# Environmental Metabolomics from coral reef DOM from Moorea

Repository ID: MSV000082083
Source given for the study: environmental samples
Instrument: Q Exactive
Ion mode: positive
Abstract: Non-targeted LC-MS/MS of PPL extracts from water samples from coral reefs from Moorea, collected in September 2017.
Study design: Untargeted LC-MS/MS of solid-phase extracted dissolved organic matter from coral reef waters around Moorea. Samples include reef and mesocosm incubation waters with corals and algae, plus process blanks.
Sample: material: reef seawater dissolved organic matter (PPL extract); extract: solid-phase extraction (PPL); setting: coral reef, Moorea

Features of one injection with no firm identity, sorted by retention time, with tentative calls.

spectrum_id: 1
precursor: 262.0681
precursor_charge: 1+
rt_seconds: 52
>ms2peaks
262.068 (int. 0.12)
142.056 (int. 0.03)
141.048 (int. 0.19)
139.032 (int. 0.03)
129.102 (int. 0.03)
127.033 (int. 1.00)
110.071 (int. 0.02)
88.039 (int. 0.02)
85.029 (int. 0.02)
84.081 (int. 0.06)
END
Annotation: Ranked ion formulas (unconfirmed): C9H16N3O2S2+ 0.85. Assuming C9H16N3O2S2+: main product ions: 141.048 C6H9N2S+, 127.033 C5H7N2S+, 84.081 C5H10N+.

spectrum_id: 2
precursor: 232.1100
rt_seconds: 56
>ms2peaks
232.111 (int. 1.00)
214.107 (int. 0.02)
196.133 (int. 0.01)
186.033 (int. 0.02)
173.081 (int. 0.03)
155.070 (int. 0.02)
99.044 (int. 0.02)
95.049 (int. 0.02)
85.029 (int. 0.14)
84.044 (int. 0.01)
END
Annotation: Mass differences fit HCl to 196.133. Fragments with one fitting formula: 99.044 C5H7O2+, 95.049 C6H7O+, 85.029 C4H5O2+, 84.044 C4H6NO+.

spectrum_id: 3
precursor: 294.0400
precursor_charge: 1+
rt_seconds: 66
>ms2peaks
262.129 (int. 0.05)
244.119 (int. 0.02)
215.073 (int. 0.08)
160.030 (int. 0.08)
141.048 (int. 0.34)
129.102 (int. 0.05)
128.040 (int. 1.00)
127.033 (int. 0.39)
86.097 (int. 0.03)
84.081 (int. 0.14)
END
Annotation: Fragments with one fitting formula: 84.081 C5H10N+.

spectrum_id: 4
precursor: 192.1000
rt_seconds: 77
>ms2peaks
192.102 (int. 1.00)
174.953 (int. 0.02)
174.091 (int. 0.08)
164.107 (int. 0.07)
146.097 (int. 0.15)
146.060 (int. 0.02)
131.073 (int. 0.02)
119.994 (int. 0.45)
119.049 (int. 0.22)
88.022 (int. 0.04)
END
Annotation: Ion formula C11H14NO2+; adduct and structure open.
Fragment ions: 192.102: C11H14NO2+ (precursor); 174.091: C11H12NO+ (H2O lost); 164.107: C10H14NO+ (CO lost); 146.097: C10H12N+ (CH2O2 lost); 146.060: C9H8NO+ (C2H6O lost); 119.049: C8H7O+ (C3H7NO lost)

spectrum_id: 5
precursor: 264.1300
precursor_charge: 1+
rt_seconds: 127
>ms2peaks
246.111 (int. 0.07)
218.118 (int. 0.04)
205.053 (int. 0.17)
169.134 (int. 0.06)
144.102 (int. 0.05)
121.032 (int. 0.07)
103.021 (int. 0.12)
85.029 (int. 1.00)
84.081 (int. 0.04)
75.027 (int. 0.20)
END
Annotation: Fragments with one fitting formula: 169.134 C9H17N2O+.

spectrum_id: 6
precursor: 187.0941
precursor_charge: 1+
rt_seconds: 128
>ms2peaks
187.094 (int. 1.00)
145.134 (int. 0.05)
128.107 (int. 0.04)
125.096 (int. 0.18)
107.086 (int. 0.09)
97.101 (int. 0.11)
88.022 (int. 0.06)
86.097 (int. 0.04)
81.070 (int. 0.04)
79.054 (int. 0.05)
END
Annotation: Not annotated.

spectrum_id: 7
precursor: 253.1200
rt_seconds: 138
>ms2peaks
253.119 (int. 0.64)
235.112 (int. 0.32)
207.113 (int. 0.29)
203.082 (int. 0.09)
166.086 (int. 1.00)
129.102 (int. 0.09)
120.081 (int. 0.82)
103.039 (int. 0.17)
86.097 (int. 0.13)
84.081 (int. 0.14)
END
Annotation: Fragments with one fitting formula: 166.086 C9H12NO2+, 129.102 C6H13N2O+, 120.081 C8H10N+, 103.039 C4H7O3+, 86.097 C5H12N+, 84.081 C5H10N+. Commonly read as 120.081 (phenylalanine immonium), though other structures fit.

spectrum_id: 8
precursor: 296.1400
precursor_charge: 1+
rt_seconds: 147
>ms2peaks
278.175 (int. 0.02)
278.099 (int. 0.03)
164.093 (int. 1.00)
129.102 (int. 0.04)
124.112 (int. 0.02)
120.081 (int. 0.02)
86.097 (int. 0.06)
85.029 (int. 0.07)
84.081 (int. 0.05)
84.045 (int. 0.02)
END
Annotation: Fragments with one fitting formula: 164.093 C7H10N5+, 86.097 C5H12N+, 85.029 C4H5O2+, 84.081 C5H10N+.
